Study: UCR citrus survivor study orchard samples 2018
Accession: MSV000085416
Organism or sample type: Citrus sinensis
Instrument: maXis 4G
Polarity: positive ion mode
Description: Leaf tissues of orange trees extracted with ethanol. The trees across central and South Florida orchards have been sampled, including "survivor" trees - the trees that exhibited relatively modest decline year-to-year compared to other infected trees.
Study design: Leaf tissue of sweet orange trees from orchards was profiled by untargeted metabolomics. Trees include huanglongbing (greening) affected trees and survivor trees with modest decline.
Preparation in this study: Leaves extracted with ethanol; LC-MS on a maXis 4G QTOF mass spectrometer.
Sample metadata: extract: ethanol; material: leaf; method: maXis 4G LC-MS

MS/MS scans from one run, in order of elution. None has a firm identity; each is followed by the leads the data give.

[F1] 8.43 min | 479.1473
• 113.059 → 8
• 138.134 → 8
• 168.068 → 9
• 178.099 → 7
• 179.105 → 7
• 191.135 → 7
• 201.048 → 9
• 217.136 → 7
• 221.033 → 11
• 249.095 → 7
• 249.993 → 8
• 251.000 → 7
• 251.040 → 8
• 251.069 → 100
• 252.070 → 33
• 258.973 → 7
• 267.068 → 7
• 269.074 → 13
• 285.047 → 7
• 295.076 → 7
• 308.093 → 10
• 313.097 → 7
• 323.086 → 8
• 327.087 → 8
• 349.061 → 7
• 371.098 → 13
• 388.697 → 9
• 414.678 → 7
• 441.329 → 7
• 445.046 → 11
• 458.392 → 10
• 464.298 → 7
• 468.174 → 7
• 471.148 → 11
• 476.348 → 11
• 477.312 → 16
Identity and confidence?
Tentative composition C28H24NaO6+. This scan alone may not settle the call. Much of the strong signal is not assigned to this ion.

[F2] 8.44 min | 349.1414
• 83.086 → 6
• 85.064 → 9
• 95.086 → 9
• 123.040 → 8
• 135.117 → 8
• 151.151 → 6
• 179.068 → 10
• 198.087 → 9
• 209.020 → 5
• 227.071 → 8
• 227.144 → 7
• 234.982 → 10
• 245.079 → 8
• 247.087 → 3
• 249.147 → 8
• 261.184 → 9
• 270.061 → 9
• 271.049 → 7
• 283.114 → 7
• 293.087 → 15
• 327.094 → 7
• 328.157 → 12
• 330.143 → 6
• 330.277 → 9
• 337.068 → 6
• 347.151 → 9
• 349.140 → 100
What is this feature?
Tentative composition C20H22NaO4+. This scan alone may not settle the call.

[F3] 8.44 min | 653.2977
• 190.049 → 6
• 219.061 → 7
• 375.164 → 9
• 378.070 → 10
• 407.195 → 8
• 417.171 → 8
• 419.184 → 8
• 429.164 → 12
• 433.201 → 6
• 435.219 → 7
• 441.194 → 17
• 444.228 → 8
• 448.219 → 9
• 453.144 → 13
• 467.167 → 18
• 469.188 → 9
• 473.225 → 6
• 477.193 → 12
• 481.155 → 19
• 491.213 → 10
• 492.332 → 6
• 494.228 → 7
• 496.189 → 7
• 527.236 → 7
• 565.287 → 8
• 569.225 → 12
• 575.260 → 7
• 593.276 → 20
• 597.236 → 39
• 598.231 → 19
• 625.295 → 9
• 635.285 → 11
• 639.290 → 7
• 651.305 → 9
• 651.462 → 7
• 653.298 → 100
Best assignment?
Likely formula C37H40N4O7 ([M+H]+, ion C37H41N4O7+). (p = 0.79).
Structure candidates for C37H40N4O7 [M+H]+, most likely first: 20% Haplophytine, COc1c(C23CCN(C)C4(CCC(=O)N4c4c(O)cccc42)C3=O)cc2c(c1OC)N(C)C1C=CC34CCCN5CCC21C53OC(=O)C4; 10% COC(=O)c1cc2c(cc1C)c(C(=Nc1ccc(C(=O)N3CCN(CC(=O)OC(C)(C)C)CC3)cc1)c1ccccc1)c(O)n2C(C)=O; 70% none of these
Peak assignments: 190.049 = C10H8NO3+; 219.061 = C7H11N2O6+; 407.195 = C24H27N2O4+; 419.184 = C26H27O5+; 444.228 = C27H30N3O3+; 453.144 = C27H21N2O5+; 467.167 = C24H25N3O7+•; 469.188 = C27H25N4O4+ (loss of C10H16O3); 491.213 = C35H27N2O+ (loss of C2H14N2O6); 494.228 = C27H32N3O6+ (loss of C10H9NO); 575.260 = C32H37N3O7+•; 593.276 = C35H37N4O5+ (loss of C2H4O2); 597.236 = C33H33N4O7+ (loss of C4H8); 635.285 = C37H39N4O6+ (loss of H2O); 653.298 = precursor

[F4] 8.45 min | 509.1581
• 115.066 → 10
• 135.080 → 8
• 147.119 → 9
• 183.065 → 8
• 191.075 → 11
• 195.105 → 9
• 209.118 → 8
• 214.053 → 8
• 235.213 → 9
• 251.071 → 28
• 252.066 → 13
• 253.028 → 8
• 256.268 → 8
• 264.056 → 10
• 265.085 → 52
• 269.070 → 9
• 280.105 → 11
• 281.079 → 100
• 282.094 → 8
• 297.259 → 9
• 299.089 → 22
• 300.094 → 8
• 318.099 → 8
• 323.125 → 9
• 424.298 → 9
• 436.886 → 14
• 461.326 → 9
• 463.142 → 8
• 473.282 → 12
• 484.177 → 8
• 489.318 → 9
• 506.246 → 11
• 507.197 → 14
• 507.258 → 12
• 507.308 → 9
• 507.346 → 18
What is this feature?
Tentative composition C26H30KO8+. This scan alone may not settle the call. (p = 0.79).
Peak assignments: 135.080 = C9H11O+; 183.065 = C9H11O4+; 251.071 = C16H11O3+; 264.056 = C15H13KO2+•; 265.085 = C17H13O3+; 281.079 = C12H18KO5+; 299.089 = C12H20KO6+; 323.125 = C15H24KO5+ (loss of C11H6O3)

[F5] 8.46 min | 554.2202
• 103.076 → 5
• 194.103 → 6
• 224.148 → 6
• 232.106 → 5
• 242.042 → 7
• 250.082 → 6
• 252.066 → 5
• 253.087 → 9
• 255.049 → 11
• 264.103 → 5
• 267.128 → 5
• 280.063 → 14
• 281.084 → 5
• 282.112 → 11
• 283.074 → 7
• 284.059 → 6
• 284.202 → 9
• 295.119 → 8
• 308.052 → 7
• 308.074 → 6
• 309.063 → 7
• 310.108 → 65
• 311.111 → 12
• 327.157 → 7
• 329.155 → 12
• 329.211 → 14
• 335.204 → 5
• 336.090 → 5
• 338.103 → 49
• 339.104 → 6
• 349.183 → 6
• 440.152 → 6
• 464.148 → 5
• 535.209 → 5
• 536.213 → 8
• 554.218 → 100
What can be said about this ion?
Small ions: 103.076 C5H11O2+.

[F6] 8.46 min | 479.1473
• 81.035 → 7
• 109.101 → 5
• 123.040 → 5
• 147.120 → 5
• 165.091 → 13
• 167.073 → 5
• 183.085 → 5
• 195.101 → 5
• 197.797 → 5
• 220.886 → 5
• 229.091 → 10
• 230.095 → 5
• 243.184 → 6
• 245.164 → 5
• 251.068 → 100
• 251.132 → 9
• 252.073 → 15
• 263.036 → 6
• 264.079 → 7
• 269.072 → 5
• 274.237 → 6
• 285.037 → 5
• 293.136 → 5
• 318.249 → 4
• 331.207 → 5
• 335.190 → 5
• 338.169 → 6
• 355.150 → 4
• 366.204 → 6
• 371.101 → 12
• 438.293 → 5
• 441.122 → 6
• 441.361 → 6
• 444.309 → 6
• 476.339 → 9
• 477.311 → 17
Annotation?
Tentative composition C28H24NaO6+. This scan alone may not settle the call. (p = 0.78).
Peak assignments: 109.101 = C8H13+; 165.091 = C10H13O2+; 195.101 = C11H15O3+; 251.068 = C14H12NaO3+; 285.037 = C13H10NaO6+ (loss of C15H14)

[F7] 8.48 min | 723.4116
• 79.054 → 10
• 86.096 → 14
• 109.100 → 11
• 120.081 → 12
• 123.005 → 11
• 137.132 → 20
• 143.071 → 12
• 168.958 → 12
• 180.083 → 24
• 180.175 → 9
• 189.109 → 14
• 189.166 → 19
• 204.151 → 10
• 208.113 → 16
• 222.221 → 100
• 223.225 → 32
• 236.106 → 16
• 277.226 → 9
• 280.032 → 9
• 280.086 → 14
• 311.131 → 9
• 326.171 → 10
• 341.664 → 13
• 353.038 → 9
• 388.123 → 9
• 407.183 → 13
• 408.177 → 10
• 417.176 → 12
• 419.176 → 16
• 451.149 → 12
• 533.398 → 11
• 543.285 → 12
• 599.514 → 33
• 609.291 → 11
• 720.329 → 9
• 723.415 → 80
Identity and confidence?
Small ions: 143.071 C7H11O3+, 137.132 C10H17+, 120.081 C8H10N+, 86.096 C5H12N+, 79.054 C6H7+.

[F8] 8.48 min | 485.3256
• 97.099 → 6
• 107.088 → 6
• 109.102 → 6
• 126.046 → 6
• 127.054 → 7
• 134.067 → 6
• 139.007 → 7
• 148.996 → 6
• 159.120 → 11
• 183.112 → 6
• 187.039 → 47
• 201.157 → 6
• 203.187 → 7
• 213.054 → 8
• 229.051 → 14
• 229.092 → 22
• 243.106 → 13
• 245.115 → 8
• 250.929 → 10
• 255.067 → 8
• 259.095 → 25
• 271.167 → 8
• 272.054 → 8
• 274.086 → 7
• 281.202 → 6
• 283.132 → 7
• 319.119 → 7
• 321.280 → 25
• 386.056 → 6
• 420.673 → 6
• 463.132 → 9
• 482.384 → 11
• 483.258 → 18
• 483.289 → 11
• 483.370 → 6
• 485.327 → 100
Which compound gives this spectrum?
Small ions: 127.054 C10H7+, 109.102 C8H13+.

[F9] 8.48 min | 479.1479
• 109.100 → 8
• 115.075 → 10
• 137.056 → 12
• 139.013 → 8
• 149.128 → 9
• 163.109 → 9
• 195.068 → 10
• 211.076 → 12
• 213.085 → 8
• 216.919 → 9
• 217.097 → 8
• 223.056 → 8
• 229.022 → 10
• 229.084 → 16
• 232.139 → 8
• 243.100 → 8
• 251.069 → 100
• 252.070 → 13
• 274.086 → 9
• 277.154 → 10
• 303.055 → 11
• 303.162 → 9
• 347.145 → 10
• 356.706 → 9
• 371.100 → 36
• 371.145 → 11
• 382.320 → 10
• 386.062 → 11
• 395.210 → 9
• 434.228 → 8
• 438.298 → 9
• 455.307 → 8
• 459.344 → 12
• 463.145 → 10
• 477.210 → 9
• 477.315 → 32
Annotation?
Tentative composition C28H24NaO6+. This scan alone may not settle the call.

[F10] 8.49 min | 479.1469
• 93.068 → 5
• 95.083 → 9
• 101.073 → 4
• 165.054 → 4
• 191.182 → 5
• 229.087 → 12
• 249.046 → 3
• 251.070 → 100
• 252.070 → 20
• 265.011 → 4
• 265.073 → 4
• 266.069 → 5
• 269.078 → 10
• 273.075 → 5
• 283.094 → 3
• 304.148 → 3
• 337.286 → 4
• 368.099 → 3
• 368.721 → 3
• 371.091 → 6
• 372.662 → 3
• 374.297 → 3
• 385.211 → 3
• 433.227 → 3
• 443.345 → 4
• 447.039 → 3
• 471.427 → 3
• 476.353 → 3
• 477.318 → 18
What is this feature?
Tentative composition C28H24NaO6+. This scan alone may not settle the call. (p = 0.78).
Peak assignments: 165.054 = C9H9O3+; 229.087 = C14H13O3+; 251.070 = C16H11O3+; 269.078 = C14H14NaO4+; 273.075 = C15H13O5+; 371.091 = C23H15O5+ (loss of C5H9NaO)

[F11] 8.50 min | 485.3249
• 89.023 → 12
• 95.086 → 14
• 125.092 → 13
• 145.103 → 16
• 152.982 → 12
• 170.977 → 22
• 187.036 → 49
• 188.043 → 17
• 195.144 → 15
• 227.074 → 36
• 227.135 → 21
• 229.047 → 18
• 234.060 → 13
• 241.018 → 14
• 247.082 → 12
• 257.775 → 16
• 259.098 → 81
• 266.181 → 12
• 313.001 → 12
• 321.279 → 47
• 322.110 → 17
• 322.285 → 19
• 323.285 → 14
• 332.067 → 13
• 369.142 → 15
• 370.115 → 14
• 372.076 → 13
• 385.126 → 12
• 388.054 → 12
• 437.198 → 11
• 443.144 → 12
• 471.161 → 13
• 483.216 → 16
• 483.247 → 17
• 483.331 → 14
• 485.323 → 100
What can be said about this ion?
Small ions: 95.086 C7H11+, 89.023 C3H5O3+.

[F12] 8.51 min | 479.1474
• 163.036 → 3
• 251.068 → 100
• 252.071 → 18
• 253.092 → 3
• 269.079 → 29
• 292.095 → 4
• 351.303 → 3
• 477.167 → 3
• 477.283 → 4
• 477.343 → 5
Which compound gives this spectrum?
Tentative composition C28H24NaO6+. This scan alone may not settle the call. (p = 0.78).
Peak assignments: 251.068 = C14H12NaO3+; 269.079 = C14H14NaO4+

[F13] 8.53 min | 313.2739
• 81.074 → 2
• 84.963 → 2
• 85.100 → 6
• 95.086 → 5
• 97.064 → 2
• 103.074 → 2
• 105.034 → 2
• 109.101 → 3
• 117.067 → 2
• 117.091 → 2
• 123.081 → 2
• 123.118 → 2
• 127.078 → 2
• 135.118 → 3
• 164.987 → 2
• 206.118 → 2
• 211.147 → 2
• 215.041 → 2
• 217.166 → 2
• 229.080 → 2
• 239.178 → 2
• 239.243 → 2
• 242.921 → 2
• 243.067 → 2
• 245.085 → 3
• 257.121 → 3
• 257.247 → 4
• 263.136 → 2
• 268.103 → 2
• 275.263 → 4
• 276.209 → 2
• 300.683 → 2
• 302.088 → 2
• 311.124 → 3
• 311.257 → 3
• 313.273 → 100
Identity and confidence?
Composition C19H37O3+; not identified further.

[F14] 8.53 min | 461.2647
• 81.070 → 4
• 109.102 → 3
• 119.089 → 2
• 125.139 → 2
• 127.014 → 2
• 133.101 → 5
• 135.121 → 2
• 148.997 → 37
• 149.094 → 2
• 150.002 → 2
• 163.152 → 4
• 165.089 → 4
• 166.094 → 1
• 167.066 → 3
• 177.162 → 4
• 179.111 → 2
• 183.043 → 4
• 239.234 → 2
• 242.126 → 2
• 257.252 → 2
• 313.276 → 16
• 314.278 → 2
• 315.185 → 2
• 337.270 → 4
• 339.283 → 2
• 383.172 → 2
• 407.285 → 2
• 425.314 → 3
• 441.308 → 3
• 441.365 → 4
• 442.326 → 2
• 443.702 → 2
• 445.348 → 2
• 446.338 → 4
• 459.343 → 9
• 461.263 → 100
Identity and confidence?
Tentative composition C21H43NaO7P+. (p = 0.66).
Peak assignments: 81.070 = C6H9+; 133.101 = C10H13+; 148.997 = C2H7NaO4P+; 149.094 = C8H14NaO+; 165.089 = C8H14NaO2+; 337.270 = C19H38NaO3+ (loss of C2H5O4P); 461.263 = precursor

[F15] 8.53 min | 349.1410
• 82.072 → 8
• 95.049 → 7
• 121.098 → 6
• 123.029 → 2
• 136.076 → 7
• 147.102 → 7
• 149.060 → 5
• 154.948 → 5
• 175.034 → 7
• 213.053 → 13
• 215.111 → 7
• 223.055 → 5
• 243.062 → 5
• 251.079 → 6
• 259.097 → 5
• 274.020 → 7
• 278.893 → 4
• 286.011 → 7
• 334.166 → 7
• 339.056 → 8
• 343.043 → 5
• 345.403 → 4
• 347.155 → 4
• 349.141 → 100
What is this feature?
Tentative composition C20H22NaO4+. This scan alone may not settle the call.
